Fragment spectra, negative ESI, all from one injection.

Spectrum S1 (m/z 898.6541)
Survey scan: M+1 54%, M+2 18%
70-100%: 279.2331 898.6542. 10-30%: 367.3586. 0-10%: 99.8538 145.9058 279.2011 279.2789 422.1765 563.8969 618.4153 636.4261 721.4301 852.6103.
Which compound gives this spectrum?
Likely formula C50H94NO10P ([M-H]-, ion C50H93NO10P-). Class: Glycerophospholipids. Retention time: 22.8 min. CE 21.5.
Annotated peaks: 898.6542 = C50H93NO10P- precursor | 852.6103 = C48H87NO9P- loss of C2H6O | 636.4261 = C32H63NO9P- | 367.3586 = C24H47O2- | 279.2331 = C18H31O2-

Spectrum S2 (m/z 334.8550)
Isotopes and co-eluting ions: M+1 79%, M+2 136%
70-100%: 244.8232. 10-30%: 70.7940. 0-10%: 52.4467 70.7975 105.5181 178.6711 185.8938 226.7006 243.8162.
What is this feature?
Likely inorganic or metal-containing ion. Retention time: 22.8 min. CE 21.5.

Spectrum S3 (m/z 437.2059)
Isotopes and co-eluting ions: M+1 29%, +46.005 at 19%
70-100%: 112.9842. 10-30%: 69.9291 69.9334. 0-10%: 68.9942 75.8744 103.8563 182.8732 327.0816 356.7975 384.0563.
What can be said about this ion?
Ion formula probably C23H30N2NaO5-. Another ion of the same compound would help confirm this. Retention time: 22.8 min. CE 21.5.

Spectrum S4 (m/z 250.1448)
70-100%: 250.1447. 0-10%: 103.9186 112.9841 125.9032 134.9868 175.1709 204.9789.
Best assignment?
Likely inorganic or metal-containing ion. Retention time: 22.8 min. CE 21.5.

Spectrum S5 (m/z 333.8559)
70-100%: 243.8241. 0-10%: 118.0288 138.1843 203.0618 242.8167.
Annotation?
Likely inorganic or metal-containing ion. Retention time: 22.8 min. CE 21.5.

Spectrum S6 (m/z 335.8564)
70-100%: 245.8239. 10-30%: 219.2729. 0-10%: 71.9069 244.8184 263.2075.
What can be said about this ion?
Likely inorganic or metal-containing ion. This scan alone may not settle the call. Retention time: 22.8 min. CE 21.5.

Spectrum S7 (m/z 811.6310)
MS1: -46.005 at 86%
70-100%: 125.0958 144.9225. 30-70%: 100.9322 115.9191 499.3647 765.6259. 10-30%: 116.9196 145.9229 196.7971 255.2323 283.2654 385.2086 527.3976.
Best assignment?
Ion formula probably C47H87O10-. Another ion of the same compound would help confirm this. Much of the strong signal is not assigned to this ion. Retention time: 22.8 min. CE 21.5.

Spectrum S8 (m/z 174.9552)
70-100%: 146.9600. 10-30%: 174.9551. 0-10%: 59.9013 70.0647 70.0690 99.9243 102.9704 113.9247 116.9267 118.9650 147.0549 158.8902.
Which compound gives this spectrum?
Likely inorganic or metal-containing ion. This scan alone may not settle the call. Retention time: 22.9 min. CE 21.5.

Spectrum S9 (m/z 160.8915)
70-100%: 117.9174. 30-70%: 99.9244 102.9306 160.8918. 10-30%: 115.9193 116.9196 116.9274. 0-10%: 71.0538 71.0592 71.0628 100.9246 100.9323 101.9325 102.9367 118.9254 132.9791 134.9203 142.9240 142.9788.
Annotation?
Likely inorganic or metal-containing ion. The spectrum may be mixed. Retention time: 22.9 min. CE 21.5.

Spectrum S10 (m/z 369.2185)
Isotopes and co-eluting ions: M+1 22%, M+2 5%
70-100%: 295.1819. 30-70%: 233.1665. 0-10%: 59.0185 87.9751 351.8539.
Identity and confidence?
Ion formula probably C22H29N2O3-. This scan alone may not settle the call. Retention time: 22.9 min. CE 21.5.
Annotated peaks: 295.1819 = C19H23N2O- loss of C3H6O2 | 233.1665 = C14H21N2O- loss of C8H8O2

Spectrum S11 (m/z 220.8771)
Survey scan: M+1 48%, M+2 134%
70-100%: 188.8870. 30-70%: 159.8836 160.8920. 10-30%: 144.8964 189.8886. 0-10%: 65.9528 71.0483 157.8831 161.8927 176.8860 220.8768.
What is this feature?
Likely inorganic or metal-containing ion. Retention time: 22.9 min. CE 21.5.

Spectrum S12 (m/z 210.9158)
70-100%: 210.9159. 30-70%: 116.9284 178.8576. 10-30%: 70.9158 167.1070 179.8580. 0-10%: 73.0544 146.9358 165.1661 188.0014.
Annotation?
Likely inorganic or metal-containing ion. Retention time: 22.9 min. CE 21.5.

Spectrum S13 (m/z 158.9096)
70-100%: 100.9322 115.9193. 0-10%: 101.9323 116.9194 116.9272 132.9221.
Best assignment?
Likely inorganic or metal-containing ion. The spectrum may be mixed. Retention time: 22.9 min. CE 21.5.

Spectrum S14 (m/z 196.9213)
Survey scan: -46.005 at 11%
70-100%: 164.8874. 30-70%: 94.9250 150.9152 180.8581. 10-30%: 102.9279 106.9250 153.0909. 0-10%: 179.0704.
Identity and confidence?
Likely inorganic or metal-containing ion. Retention time: 22.9 min. CE 21.5.

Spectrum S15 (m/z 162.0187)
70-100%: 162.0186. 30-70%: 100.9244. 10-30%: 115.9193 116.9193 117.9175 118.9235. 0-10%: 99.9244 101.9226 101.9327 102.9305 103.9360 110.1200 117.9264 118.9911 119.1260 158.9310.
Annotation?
Likely inorganic or metal-containing ion. The spectrum may be mixed. Retention time: 22.9 min. CE 21.5.

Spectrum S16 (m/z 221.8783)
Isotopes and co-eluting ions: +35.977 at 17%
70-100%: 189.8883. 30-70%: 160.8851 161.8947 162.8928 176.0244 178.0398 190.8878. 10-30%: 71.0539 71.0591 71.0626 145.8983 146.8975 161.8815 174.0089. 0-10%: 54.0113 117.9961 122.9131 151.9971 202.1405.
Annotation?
Likely inorganic or metal-containing ion. Retention time: 22.9 min. CE 21.5.

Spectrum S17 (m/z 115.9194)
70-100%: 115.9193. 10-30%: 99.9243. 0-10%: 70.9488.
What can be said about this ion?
Likely inorganic or metal-containing ion. This scan alone may not settle the call. Retention time: 22.9 min. CE 21.5.

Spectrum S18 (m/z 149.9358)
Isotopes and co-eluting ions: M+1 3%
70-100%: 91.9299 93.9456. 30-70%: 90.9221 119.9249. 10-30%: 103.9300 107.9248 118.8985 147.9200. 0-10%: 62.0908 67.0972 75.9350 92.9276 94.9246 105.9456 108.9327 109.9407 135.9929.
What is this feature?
Likely inorganic or metal-containing ion. Retention time: 22.9 min. CE 21.5.

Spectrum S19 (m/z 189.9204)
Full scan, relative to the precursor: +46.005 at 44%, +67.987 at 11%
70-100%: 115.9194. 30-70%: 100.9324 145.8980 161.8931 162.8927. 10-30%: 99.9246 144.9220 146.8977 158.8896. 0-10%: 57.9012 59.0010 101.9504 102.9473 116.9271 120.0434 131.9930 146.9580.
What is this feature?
Likely inorganic or metal-containing ion. Retention time: 22.9 min. CE 21.5.

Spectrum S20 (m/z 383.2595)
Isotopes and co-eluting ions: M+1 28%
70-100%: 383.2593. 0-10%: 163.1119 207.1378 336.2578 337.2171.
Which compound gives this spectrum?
Ion formula C25H35O3-; adduct and structure open. This scan alone may not settle the call. Retention time: 22.9 min. CE 21.5.
Annotated peaks: 383.2593 = C25H35O3- precursor | 337.2171 = C23H29O2- loss of C2H6O | 163.1119 = C11H15O-

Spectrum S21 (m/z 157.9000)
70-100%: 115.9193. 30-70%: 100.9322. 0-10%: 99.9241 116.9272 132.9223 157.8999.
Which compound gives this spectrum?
Likely inorganic or metal-containing ion. Retention time: 22.9 min. CE 21.5.

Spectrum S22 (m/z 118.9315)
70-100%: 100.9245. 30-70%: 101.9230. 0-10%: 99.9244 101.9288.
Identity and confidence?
Likely inorganic or metal-containing ion. The spectrum may be mixed. Retention time: 22.9 min. CE 21.5.

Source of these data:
Organism or sample type: Solanum lycopersicum
MS platform: Thermo Q Exactive Plus Orbitrap
Preparation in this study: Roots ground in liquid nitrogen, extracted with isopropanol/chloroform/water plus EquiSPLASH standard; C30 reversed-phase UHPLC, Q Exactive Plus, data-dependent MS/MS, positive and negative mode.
Material: roots
Method: C30 reversed phase, negative mode
Strain: Moneymaker
Treatment: control (no waterlogging)
Extract: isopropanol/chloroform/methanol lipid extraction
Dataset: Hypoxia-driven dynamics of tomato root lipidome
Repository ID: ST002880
